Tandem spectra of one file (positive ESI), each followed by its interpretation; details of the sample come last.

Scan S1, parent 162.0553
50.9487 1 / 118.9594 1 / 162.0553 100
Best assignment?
Best ion formula, uncertain: C9H8NO2+. May be an in-source fragment. RT = 178 s CE 30.

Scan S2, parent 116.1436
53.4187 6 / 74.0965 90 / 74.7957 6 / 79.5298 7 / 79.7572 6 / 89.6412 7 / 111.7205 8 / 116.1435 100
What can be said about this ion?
C7H18N+; most likely C7H17N as [M+H]+. No structure assigned. Likely class: Organonitrogen compounds. A better scan would help confirm this. RT = 169 s CE 30.
Annotated peaks: m/z 116.1435 C7H18N+ precursor; m/z 74.0965 C4H12N+ (loss of C3H6)
Structure candidates for C7H17N [M+H]+, most likely first: CCCN(CC)CC (0.22); N-methyl-N-propan-2-ylpropan-2-amine, CC(C)N(C)C(C)C (0.04); not listed (0.74)

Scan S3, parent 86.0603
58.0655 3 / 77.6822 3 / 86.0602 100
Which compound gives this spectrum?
The ion is C4H8NO+. May be an in-source fragment. RT = 174 s CE 30.
Annotated peaks: m/z 86.0602 C4H8NO+ precursor; m/z 58.0655 C3H8N+ (loss of CO)

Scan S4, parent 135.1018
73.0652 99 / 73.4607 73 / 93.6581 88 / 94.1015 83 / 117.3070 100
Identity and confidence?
The ion is C6H15O3+. A better scan would help confirm this. Much of the strong signal is not assigned to this ion. RT = 169 s CE 30.

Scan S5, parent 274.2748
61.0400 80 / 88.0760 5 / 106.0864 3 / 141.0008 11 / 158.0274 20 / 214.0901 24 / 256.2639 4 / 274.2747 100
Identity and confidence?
The ion is C16H36NO2+. Much of the strong signal is not assigned to this ion. The spectrum may be mixed. RT = 177 s CE 30.

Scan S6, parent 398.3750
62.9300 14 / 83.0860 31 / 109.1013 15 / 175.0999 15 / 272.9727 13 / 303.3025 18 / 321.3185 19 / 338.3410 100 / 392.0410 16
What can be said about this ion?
Low-mass fragments fit 109.1013 C8H13+, 83.0860 C6H11+. No formula scored well. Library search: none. RT = 175 s CE 30.

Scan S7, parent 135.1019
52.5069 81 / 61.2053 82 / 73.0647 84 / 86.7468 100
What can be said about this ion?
The ion is C6H15O3+. A better scan would help confirm this. Much of the strong signal is not assigned to this ion. RT = 176 s CE 30.

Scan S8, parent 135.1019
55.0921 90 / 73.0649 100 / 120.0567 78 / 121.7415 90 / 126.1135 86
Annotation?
C6H15O3+; most likely C6H14O3 as [M+H]+. No structure assigned. Much of the strong signal is not assigned to this ion. RT = 172 s CE 30.

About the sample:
Organism: Homo sapiens
Mass spectrometer: Thermo Q Exactive Plus Orbitrap
Material: jejunum lumen supernatant
Time: time point 18
Method: HILIC, positive mode
This injection: factor: Time point 18
Dataset: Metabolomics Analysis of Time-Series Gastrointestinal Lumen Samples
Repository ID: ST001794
